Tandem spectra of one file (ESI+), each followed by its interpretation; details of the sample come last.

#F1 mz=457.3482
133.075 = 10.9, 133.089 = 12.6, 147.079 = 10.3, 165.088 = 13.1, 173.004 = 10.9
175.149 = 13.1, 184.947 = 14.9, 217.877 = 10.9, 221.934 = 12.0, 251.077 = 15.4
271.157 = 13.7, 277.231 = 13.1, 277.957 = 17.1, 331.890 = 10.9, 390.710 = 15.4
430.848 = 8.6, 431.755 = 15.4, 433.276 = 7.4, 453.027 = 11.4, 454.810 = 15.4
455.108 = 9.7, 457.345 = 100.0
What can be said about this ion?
Ion formula probably C24H50NaO6+. This ion alone may not settle the call. RT = 9.6 min

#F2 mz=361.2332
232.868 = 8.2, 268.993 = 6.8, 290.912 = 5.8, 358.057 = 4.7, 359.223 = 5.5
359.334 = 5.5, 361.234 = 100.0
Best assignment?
Ion formula probably C20H34NaO4+. This ion alone may not settle the call. RT = 9.7 min

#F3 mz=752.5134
87.044 = 2.4 "C4H7O2+", 89.062 = 4.7, 121.065 = 4.6 "C8H9O+", 131.070 = 3.7 "C6H11O3+", 133.085 = 9.7 "C6H13O3+"
135.113 = 2.1, 165.091 = 2.8 "C10H13O2+", 175.093 = 2.2, 177.111 = 7.2 "C8H17O4+", 233.190 = 13.3 "C16H25O+"
234.190 = 3.9, 266.163 = 2.1, 277.215 = 15.0 "C18H29O2+", 294.003 = 2.0, 497.354 = 2.1
549.927 = 2.2, 623.344 = 2.4, 735.499 = 7.5, 736.495 = 10.8, 737.510 = 2.3
745.562 = 2.4, 752.515 = 100.0 "C38H74NO13+ (precursor)"
What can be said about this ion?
Ion formula probably C38H74NO13+. (p = 0.61). RT = 9.8 min.
Structure candidates for C38H70O13 [M+NH4]+, most likely first: CCCCCCCCc1ccc(OCCOCCOCCOCCOCCOCCOCCOCCOCCOCCOCCOCCO)cc1: 0.10; not listed: 0.90

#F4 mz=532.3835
89.060 = 6.5, 121.065 = 3.1 "C8H9O+", 133.086 = 10.3, 165.090 = 5.5 "C10H13O2+", 177.111 = 10.3
233.189 = 7.6 "C16H25O+ (*CCOc1ccc(C(C)(C)CC(C)(C)C)cc1)", 277.218 = 10.5, 321.248 = 3.8, 403.232 = 20.1 "C20H35O8+ (*c1ccc(OCCOCCOCCOCCOCCOCCOCCO)cc1)", 515.357 = 67.9 "C28H51O8+"
516.359 = 21.2, 532.383 = 100.0 "C28H54NO8+ (precursor)"
What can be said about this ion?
Likely CC(C)(C)CC(C)(C)c1ccc(OCCOCCOCCOCCOCCOCCOCCO)cc1 (C28H50O8, [M+NH4]+). (p = 0.76). RT = 9.8 min.
Structure candidates for C28H50O8 [M+NH4]+, most likely first: CC(C)(C)CC(C)(C)c1ccc(OCCOCCOCCOCCOCCOCCOCCO)cc1: 0.76; CCCCCC(C)(C)c1ccc(OCCOCCOCCOCCOCCOCCOCCO)cc1: 0.04; not listed: 0.20

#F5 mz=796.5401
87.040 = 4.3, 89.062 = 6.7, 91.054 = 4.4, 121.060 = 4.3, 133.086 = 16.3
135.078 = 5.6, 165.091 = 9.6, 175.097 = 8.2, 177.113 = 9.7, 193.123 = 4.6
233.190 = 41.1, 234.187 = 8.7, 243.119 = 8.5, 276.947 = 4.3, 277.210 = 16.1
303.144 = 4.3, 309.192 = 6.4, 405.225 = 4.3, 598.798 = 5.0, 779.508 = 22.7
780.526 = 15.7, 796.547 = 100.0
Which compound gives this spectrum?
Mass differences fit NH3 to 779.508. Small ions: 91.054 C7H7+. RT = 9.8 min

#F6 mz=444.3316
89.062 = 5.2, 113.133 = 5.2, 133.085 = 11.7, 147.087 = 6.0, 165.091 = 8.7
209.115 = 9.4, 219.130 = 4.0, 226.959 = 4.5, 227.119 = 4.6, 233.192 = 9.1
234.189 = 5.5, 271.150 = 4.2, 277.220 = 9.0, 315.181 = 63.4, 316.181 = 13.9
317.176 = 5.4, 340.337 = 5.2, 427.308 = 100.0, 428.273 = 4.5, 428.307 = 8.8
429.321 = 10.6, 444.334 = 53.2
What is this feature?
Ion formula C24H46NO6+; adduct and structure open. A better scan would help confirm this. RT = 9.8 min

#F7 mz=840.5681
89.059 = 4.9 "C4H9O2+", 121.067 = 3.1, 133.084 = 13.2 "C6H13O3+", 147.081 = 6.2 "C10H11O+", 207.023 = 2.7
209.123 = 3.6, 222.916 = 2.7, 233.193 = 8.0, 259.197 = 5.4, 277.215 = 11.9 "C18H29O2+"
278.215 = 3.2, 299.179 = 3.8 "C23H23+", 366.277 = 2.7 "C25H36NO+", 367.935 = 3.7, 479.246 = 2.9 "C22H39O11+"
523.296 = 2.9, 785.048 = 3.4, 823.540 = 7.5 "C42H79O15+", 824.555 = 8.0, 837.603 = 2.8
838.564 = 3.1, 840.565 = 100.0 "C42H82NO15+ (precursor)"
Annotation?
Ion formula probably C42H82NO15+. The call may need more than this one scan. (p = 0.67). RT = 9.9 min

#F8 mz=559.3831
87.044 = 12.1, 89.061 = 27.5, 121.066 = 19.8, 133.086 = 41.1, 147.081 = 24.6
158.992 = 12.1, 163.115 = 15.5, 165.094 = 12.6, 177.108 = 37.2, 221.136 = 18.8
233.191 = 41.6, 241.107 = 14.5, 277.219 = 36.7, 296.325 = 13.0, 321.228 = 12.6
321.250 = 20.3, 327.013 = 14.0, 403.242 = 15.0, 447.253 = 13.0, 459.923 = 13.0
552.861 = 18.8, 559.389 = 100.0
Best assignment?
Small ions: 89.061 C4H9O2+, 87.044 C4H7O2+. Commonly read as 89.061 (polyethylene glycol unit), though other structures fit. RT = 9.9 min

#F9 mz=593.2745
403.187 = 1.5, 417.203 = 1.6, 419.223 = 2.4, 431.187 = 2.6, 432.186 = 1.6
433.229 = 1.5 "C30H29N2O+", 434.206 = 1.3, 445.198 = 1.4, 446.212 = 5.1 "C31H28NO2+", 447.219 = 8.1 "C29H27N4O+"
459.226 = 1.7, 460.223 = 2.6, 461.236 = 4.0 "C30H29N4O+", 462.244 = 2.2 "C32H32NO2+", 473.226 = 2.3 "C30H33O5+"
505.233 = 4.2, 506.227 = 2.5 "C33H32NO4+", 533.253 = 10.7 "C33H33N4O3+", 534.254 = 4.3, 564.237 = 1.8
591.260 = 2.7, 593.274 = 100.0 "C35H37N4O5+ (precursor)"
What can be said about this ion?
Ion formula probably C35H37N4O5+. A better scan would help confirm this. (p = 0.79). RT = 9.9 min

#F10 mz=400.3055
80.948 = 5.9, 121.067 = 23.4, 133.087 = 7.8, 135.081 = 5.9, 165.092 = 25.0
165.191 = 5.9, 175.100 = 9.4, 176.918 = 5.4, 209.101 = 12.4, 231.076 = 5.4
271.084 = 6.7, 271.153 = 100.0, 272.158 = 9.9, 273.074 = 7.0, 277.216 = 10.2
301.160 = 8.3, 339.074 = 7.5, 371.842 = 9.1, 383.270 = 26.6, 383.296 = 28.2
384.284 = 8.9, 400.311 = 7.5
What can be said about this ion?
Ion formula probably C22H42NO5+. RT = 10.0 min

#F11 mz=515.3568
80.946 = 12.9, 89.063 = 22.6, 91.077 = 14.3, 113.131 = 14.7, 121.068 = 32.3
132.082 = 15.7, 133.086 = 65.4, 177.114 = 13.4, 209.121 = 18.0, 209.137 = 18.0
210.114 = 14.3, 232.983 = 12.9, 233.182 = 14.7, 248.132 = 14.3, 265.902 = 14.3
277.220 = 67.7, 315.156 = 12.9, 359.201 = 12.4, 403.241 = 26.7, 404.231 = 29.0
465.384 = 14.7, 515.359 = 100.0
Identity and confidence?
Ion formula probably C28H51O8+. A better scan would help confirm this. Much of the strong signal is not assigned to this ion. RT = 10.0 min

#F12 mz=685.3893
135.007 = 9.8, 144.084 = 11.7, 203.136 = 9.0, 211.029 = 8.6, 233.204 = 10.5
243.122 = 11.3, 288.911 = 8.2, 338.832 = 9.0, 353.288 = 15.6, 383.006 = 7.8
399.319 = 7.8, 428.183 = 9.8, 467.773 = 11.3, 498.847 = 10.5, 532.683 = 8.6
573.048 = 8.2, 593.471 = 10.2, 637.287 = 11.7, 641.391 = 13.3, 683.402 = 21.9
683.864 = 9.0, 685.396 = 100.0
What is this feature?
Ion formula probably C34H62KO11+. This ion alone may not settle the call. RT = 10.0 min

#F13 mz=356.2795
81.073 = 5.3, 96.016 = 9.1, 113.139 = 9.8, 115.963 = 8.1, 121.063 = 7.0 "C8H9O+"
131.076 = 7.7, 147.084 = 7.7, 153.098 = 11.2, 165.092 = 16.1, 177.134 = 7.0
224.172 = 7.0, 227.073 = 7.0, 227.129 = 100.0 "C12H19O4+", 228.129 = 6.0, 229.131 = 9.8
239.201 = 6.3 "C15H27O2+", 285.106 = 6.3, 288.952 = 5.6, 313.286 = 7.0, 331.300 = 9.1
350.314 = 7.0, 354.318 = 13.3
Identity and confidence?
Ion formula probably C20H38NO4+. (p = 0.79). RT = 10.1 min

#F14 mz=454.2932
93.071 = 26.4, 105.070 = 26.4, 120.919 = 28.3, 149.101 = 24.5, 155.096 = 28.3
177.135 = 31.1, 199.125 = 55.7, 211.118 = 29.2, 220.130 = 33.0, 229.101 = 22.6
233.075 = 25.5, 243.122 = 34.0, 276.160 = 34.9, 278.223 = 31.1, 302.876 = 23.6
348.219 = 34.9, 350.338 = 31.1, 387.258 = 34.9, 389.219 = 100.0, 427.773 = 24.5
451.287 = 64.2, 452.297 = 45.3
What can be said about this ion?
Small ions: 105.070 C8H9+, 93.071 C7H9+. RT = 10.1 min

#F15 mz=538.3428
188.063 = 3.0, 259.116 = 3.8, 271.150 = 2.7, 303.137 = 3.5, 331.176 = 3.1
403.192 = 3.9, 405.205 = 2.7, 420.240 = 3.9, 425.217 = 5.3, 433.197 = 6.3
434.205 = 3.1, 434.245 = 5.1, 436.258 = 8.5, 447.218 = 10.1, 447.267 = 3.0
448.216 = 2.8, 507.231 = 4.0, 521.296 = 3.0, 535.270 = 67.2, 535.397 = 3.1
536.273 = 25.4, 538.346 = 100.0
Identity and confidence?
Reads as siloxane background ion. A better scan would help confirm this. (p = 0.93). RT = 10.2 min

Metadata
Organism or sample type: Citrus sinensis
MS platform: maXis 4G
Material: leaf
Extract: ethanol (100%)
Project: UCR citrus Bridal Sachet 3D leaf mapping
Tags: citrus, orange, HLB, greening, leaf
MassIVE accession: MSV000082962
